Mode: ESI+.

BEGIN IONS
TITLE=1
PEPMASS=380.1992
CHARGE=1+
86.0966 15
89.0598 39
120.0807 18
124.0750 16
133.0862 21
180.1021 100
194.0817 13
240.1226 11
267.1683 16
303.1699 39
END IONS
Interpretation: Low-mass fragments fit 133.0862 C6H13O3+, 120.0807 C8H10N+, 89.0598 C4H9O2+, 86.0966 C5H12N+. Often a marker: 133.0862 (polyethylene glycol unit), 120.0807 (phenylalanine immonium), 89.0598 (polyethylene glycol unit); isomers are possible. Observed at 194 s.
